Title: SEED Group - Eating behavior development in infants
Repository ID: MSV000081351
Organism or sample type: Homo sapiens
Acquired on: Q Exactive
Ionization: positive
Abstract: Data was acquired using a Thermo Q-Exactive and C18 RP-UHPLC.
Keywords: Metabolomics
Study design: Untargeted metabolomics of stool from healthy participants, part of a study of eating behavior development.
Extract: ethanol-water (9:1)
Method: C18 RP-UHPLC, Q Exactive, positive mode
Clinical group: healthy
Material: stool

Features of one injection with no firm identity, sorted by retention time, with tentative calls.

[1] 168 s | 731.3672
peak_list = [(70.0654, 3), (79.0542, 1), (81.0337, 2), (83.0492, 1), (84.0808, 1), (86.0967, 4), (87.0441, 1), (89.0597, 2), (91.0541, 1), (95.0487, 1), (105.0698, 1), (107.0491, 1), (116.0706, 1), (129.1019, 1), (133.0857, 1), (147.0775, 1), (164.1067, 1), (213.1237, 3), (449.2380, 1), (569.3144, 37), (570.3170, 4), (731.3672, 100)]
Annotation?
Ion C30H60NaO18+, likely [M+Na]+ of C30H60O18; structure open. This scan alone may not settle the call. Confidence 0.71.
Annotated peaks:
- 81.0337 = C5H5O+
- 89.0597 = C4H9O2+
- 569.3144 = C24H50NaO13+ (loss of C6H10O5)
- 731.3672 = C30H60NaO18+ (precursor)
Chance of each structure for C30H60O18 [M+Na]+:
- OCCOCCOCCOCCOCCOCCOCCOCCOCCOCCOCCOCCOC1OC(CO)C(O)C(O)C1O (in silico) 0.10
- something else 0.90

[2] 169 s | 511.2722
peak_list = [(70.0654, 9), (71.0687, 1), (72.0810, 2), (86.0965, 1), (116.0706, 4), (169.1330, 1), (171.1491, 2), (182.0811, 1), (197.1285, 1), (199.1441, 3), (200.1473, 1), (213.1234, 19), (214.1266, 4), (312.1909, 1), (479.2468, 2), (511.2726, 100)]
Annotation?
Losses from the precursor: CH4O to 479.2468. By mass alone: 171.1491 C9H19N2O+, 116.0706 C5H10NO2+, 86.0965 C5H12N+, 72.0810 C4H10N+, 70.0654 C4H8N+. No confident formula. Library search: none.

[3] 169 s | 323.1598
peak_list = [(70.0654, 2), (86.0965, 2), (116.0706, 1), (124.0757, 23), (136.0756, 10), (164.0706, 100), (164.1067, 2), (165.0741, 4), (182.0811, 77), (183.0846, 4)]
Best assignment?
Ion formula probably C16H23N2O5+. Confidence 0.51.
Annotated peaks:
- 124.0757 = C7H10NO+ (loss of C9H13NO4)
- 136.0756 = C8H10NO+ (loss of C8H13NO4)
- 164.0706 = C9H10NO2+ (loss of C7H13NO3)
- 182.0811 = C9H12NO3+ (loss of C7H11NO2)

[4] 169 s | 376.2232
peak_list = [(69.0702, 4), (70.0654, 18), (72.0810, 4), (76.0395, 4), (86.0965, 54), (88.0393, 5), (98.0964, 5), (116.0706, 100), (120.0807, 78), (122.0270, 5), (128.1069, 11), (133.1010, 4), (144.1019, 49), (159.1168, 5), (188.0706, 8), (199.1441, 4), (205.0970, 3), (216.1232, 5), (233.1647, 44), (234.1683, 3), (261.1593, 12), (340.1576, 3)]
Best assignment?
Tentatively Ile-Phe-Pro, CCC(C)C(N)C(=O)NC(Cc1ccccc1)C(=O)N1CCCC1C(=O)O or a related isomer (C20H29N3O4, [M+H]+). Confidence 0.51.
Annotated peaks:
- 70.0654 = C4H8N+
- 72.0810 = C4H10N+
- 76.0395 = C2H6NO2+
- 86.0965 = C5H12N+
- 88.0393 = C3H6NO2+
- 98.0964 = C6H12N+
- 116.0706 = C5H10NO2+
- 120.0807 = C8H10N+
- 128.1069 = C7H14NO+
- 144.1019 = C7H14NO2+
- 159.1168 = C12H15+
- 188.0706 = C11H10NO2+ (loss of C9H20N2O2)
- 199.1441 = C10H19N2O2+ (loss of C10H11NO2)
- 216.1232 = C10H18NO4+ (loss of C10H12N2)
- 233.1647 = C14H21N2O+ (loss of C6H9NO3)
- 261.1593 = C15H21N2O2+ (loss of C5H9NO2)

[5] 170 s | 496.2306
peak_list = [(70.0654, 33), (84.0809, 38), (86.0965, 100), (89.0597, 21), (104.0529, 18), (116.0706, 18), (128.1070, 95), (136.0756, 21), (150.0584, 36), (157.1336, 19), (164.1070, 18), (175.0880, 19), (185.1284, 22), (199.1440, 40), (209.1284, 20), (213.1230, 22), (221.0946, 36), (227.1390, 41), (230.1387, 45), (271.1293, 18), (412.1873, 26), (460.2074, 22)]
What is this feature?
Ion formula probably C23H34N3O9+. This scan alone may not settle the call. Confidence 0.63.
Annotated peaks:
- 70.0654 = C4H8N+
- 84.0809 = C5H10N+
- 86.0965 = C5H12N+
- 89.0597 = C4H9O2+
- 116.0706 = C5H10NO2+
- 128.1070 = C7H14NO+
- 136.0756 = C8H10NO+
- 157.1336 = C8H17N2O+
- 164.1070 = C10H14NO+
- 185.1284 = C9H17N2O2+
- 199.1440 = C10H19N2O2+
- 209.1284 = C11H17N2O2+
- 213.1230 = C10H17N2O3+
- 221.0946 = C14H11N3+•
- 227.1390 = C11H19N2O3+
- 230.1387 = C11H20NO4+
- 271.1293 = C12H19N2O5+
- 412.1873 = C22H26N3O5+ (loss of CH8O4)
- 460.2074 = C23H30N3O7+ (loss of 2 H2O)

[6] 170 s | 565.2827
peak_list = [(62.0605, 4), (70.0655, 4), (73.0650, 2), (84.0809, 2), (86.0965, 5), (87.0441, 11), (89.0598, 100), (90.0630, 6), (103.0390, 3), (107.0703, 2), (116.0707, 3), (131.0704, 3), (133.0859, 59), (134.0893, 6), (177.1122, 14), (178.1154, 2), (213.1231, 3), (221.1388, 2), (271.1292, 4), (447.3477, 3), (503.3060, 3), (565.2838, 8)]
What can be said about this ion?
Ion C24H46NaO13+, likely [M+Na]+ of C24H46O13; structure open. This ion alone may not settle the call. Confidence 0.82.
Annotated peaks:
- 87.0441 = C4H7O2+
- 89.0598 = C4H9O2+
- 177.1122 = C8H17O4+
- 565.2838 = C24H46NaO13+ (precursor)

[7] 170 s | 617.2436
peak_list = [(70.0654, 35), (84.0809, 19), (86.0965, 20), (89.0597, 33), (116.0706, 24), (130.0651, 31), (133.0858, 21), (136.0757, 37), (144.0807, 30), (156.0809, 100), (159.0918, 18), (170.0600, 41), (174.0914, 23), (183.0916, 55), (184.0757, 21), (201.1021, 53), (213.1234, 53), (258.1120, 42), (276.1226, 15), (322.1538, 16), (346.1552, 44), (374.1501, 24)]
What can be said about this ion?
By mass alone: 159.0918 C10H11N2+, 156.0809 C11H10N+, 144.0807 C10H10N+, 136.0757 C8H10NO+, 130.0651 C9H8N+, 116.0706 C5H10NO2+, 89.0597 C4H9O2+, 86.0965 C5H12N+, 84.0809 C5H10N+, 70.0654 C4H8N+. No confident formula. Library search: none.

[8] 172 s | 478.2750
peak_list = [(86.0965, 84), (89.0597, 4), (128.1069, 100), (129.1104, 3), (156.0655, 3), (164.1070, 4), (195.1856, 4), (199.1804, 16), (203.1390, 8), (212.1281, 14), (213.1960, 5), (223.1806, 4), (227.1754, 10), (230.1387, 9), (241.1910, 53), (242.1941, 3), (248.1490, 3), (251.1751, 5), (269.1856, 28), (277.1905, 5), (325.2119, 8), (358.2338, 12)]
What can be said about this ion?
Ion C21H40N3O9+, likely [M+H]+ of C21H39N3O9; structure open. Confidence 0.90.
Annotated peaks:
- 86.0965 = C5H12N+
- 89.0597 = C4H9O2+
- 128.1069 = C7H14NO+
- 199.1804 = C11H23N2O+
- 203.1390 = C9H19N2O3+
- 212.1281 = C11H18NO3+
- 213.1960 = C12H25N2O+
- 227.1754 = C12H23N2O2+
- 230.1387 = C11H20NO4+
- 241.1910 = C13H25N2O2+
- 251.1751 = C14H23N2O2+
- 269.1856 = C14H25N2O3+
- 325.2119 = C17H29N2O4+ (loss of C4H11NO5)
- 358.2338 = C17H32N3O5+ (loss of C4H8O4)

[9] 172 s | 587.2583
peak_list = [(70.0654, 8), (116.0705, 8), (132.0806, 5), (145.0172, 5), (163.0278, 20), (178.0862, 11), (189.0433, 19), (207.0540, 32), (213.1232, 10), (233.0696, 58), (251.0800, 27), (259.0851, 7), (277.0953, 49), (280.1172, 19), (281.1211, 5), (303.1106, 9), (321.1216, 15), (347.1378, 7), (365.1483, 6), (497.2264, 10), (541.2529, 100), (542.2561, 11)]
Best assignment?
Losses from the precursor: CH2O2 to 541.2529. By mass alone: 116.0705 C5H10NO2+, 70.0654 C4H8N+. No confident formula. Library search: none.

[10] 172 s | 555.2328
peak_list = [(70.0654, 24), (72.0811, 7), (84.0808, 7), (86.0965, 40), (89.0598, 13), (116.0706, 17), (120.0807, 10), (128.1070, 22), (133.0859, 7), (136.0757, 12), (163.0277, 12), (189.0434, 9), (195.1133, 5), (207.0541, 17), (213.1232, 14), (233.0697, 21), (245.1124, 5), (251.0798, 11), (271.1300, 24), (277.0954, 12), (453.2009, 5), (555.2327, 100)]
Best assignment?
By mass alone: 136.0757 C8H10NO+, 128.1070 C7H14NO+, 120.0807 C8H10N+, 116.0706 C5H10NO2+, 89.0598 C4H9O2+, 86.0965 C5H12N+, 84.0808 C5H10N+, 72.0811 C4H10N+, 70.0654 C4H8N+. No confident formula. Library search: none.

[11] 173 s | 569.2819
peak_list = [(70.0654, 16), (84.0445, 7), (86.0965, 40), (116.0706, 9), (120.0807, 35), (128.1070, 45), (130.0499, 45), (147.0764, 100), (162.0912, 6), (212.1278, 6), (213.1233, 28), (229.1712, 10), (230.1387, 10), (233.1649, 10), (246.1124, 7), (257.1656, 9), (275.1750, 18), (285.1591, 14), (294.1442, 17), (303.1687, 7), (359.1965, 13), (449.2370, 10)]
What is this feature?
By mass alone: 147.0764 C5H11N2O3+, 130.0499 C5H8NO3+, 128.1070 C7H14NO+, 120.0807 C8H10N+, 116.0706 C5H10NO2+, 86.0965 C5H12N+, 84.0445 C4H6NO+, 70.0654 C4H8N+. No confident formula. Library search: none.

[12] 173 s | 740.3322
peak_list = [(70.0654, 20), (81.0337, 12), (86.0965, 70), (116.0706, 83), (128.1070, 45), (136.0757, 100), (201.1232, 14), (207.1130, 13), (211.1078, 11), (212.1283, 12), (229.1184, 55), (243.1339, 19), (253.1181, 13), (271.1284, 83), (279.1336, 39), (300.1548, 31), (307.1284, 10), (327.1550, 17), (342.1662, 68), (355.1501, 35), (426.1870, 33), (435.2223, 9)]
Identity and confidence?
By mass alone: 136.0757 C8H10NO+, 128.1070 C7H14NO+, 116.0706 C5H10NO2+, 86.0965 C5H12N+, 81.0337 C5H5O+, 70.0654 C4H8N+. Tentative formulas, best first: C45H46N3O7+, score 0.09. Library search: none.

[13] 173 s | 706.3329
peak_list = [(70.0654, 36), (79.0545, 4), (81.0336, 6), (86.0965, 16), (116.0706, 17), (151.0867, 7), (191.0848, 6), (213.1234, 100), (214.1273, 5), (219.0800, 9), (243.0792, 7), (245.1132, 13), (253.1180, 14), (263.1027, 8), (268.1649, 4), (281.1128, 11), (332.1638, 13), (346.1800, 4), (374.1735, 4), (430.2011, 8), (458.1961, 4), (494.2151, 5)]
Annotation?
By mass alone: 151.0867 C8H11N2O+, 116.0706 C5H10NO2+, 86.0965 C5H12N+, 81.0336 C5H5O+, 70.0654 C4H8N+. Tentative formulas, best first: C36H49N3NaO10+, score 0.12. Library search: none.

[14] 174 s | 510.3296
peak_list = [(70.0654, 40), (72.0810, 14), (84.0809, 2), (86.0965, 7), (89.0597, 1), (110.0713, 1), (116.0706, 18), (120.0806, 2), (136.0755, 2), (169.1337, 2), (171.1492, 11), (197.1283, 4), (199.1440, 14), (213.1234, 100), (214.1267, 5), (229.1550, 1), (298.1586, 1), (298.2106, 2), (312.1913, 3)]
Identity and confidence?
Tentatively CC(C)C(N)C(=O)NC(C(=O)NC(C(=O)N1CCCC1C(=O)N1CCCC1C(=O)O)C(C)C)C(C)C or a related isomer (C25H43N5O6, [M+H]+). Confidence 0.66.
Annotated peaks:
- 70.0654 = C4H8N+
- 72.0810 = C4H10N+
- 86.0965 = C5H12N+
- 116.0706 = C5H10NO2+
- 171.1492 = C9H19N2O+
- 199.1440 = C10H19N2O2+
- 213.1234 = C10H17N2O3+
Chance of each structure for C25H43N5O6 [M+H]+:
- CC(C)C(N)C(=O)NC(C(=O)NC(C(=O)N1CCCC1C(=O)N1CCCC1C(=O)O)C(C)C)C(C)C 0.66
- something else 0.34

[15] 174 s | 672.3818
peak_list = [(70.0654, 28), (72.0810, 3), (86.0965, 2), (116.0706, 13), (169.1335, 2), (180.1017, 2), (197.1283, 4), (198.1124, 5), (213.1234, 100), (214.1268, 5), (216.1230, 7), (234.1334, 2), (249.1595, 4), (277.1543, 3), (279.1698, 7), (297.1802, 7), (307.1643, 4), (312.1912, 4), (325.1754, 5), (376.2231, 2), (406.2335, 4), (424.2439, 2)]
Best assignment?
Tentative formulas, best first: C34H55N3NaO9+, score 0.58. The first would be C34H55N3O9 as [M+Na]+. Assuming C34H55N3NaO9+: peaks explained: 325.1754 C16H25N2O5+, 312.1912 C15H26N3O4+, 297.1802 C15H25N2O4+, 279.1698 C15H23N2O3+, 249.1595 C14H21N2O2+, 216.1230 C10H18NO4+, 213.1234 C10H17N2O3+, 198.1124 C10H16NO3+, 116.0706 C5H10NO2+, 70.0654 C4H8N+. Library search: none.

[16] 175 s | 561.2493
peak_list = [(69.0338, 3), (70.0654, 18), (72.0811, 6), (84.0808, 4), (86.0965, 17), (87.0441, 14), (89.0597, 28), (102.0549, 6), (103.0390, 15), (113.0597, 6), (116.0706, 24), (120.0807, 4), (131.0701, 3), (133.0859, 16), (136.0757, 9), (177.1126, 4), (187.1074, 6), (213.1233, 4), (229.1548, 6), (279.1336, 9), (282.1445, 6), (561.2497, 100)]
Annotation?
By mass alone: 136.0757 C8H10NO+, 131.0701 C6H11O3+, 120.0807 C8H10N+, 116.0706 C5H10NO2+, 113.0597 C6H9O2+, 103.0390 C4H7O3+, 102.0549 C4H8NO2+, 89.0597 C4H9O2+, 87.0441 C4H7O2+, 86.0965 C5H12N+, 84.0808 C5H10N+, 72.0811 C4H10N+, 70.0654 C4H8N+, 69.0338 C4H5O+. Tentative formulas, best first: C21H41N2O15+, score 0.35. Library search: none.

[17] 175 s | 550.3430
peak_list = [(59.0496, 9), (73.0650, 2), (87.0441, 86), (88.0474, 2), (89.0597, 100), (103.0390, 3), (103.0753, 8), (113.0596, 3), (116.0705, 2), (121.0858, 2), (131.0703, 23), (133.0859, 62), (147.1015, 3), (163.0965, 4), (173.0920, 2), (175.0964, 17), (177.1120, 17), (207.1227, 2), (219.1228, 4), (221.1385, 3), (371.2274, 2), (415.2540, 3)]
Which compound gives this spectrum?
Ion C23H52NO13+, likely [M+NH4]+ of C23H48O13; structure open. Confidence 0.88.
Annotated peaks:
- 59.0496 = C3H7O+
- 87.0441 = C4H7O2+
- 89.0597 = C4H9O2+
- 103.0753 = C5H11O2+
- 131.0703 = C6H11O3+
- 175.0964 = C8H15O4+
- 177.1120 = C8H17O4+
- 219.1228 = C10H19O5+

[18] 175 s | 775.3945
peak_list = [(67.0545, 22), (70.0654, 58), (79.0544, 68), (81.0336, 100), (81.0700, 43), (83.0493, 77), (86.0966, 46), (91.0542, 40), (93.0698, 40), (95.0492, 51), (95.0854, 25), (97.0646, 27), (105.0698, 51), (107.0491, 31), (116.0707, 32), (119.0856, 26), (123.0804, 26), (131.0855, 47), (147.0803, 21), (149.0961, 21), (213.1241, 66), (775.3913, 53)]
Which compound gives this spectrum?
By mass alone: 149.0961 C10H13O+, 131.0855 C10H11+, 123.0804 C8H11O+, 119.0856 C9H11+, 116.0707 C5H10NO2+, 107.0491 C7H7O+, 105.0698 C8H9+, 97.0646 C6H9O+, 95.0854 C7H11+, 95.0492 C6H7O+, 93.0698 C7H9+, 91.0542 C7H7+, 86.0966 C5H12N+, 83.0493 C5H7O+, 81.0700 C6H9+, 81.0336 C5H5O+, 79.0544 C6H7+, 70.0654 C4H8N+, 67.0545 C5H7+. No confident formula. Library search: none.

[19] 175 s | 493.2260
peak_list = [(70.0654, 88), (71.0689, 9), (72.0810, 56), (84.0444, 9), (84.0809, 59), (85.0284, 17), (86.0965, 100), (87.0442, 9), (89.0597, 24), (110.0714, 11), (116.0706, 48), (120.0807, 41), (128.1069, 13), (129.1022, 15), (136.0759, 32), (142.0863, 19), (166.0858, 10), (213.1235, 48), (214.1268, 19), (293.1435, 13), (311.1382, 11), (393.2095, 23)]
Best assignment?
By mass alone: 142.0863 C7H12NO2+, 136.0759 C8H10NO+, 129.1022 C6H13N2O+, 128.1069 C7H14NO+, 120.0807 C8H10N+, 116.0706 C5H10NO2+, 110.0714 C5H8N3+, 89.0597 C4H9O2+, 87.0442 C4H7O2+, 86.0965 C5H12N+, 85.0284 C4H5O2+, 84.0809 C5H10N+, 84.0444 C4H6NO+, 72.0810 C4H10N+, 70.0654 C4H8N+. Tentative formulas, best first: C27H33N4O3S+, score 0.10. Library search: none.

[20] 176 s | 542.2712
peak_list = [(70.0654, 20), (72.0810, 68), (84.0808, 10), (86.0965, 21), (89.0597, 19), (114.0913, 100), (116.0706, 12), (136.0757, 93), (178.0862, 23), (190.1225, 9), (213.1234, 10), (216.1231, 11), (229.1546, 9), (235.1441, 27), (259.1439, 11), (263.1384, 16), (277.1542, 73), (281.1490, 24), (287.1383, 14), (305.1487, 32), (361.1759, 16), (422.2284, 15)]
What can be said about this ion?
Ion C25H40N3O10+, likely [M+H]+ of C25H39N3O10; structure open. Confidence 0.90.
Annotated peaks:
- 70.0654 = C4H8N+
- 72.0810 = C4H10N+
- 84.0808 = C5H10N+
- 86.0965 = C5H12N+
- 89.0597 = C4H9O2+
- 114.0913 = C6H12NO+
- 116.0706 = C5H10NO2+
- 136.0757 = C8H10NO+
- 178.0862 = C10H12NO2+
- 190.1225 = C12H16NO+
- 213.1234 = C10H17N2O3+
- 216.1231 = C10H18NO4+
- 229.1546 = C11H21N2O3+
- 235.1441 = C13H19N2O2+
- 259.1439 = C15H19N2O2+
- 263.1384 = C14H19N2O3+
- 277.1542 = C15H21N2O3+
- 281.1490 = C14H21N2O4+
- 287.1383 = C16H19N2O3+
- 305.1487 = C16H21N2O4+
- 361.1759 = C19H25N2O5+ (loss of C6H15NO5)
- 422.2284 = C21H32N3O6+ (loss of C4H8O4)
Chance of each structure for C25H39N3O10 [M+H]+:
- CC(C)C(NC(=O)C(Cc1ccc(O)cc1)NC(=O)C(NC1OC(CO)C(O)C(O)C1O)C(C)C)C(=O)O (in silico) 0.15
- something else 0.85

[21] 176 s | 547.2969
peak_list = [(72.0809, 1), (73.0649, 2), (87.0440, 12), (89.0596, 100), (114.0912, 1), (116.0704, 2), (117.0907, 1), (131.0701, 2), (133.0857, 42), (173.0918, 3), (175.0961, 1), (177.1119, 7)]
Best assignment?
By mass alone: 89.0596 C4H9O2+, 87.0440 C4H7O2+. Tentative formulas, best first: C24H43N4O10+, score 0.25. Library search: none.

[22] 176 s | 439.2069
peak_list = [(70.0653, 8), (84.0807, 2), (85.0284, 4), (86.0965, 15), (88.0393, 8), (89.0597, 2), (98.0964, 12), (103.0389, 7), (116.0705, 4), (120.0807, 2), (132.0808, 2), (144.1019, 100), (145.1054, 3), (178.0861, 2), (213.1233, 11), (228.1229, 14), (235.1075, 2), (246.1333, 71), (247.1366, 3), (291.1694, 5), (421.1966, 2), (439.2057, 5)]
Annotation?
Ion C21H31N2O8+, likely [M+H]+ of C21H30N2O8; structure open. Confidence 0.76.
Annotated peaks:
- 70.0653 = C4H8N+
- 85.0284 = C4H5O2+
- 86.0965 = C5H12N+
- 88.0393 = C3H6NO2+
- 98.0964 = C6H12N+
- 103.0389 = C4H7O3+
- 144.1019 = C7H14NO2+
- 213.1233 = C10H17N2O3+
- 228.1229 = C11H18NO4+
- 246.1333 = C11H20NO5+ (loss of C10H11NO3)
- 291.1694 = C16H23N2O3+ (loss of C5H8O5)
- 439.2057 = C21H31N2O8+ (precursor)
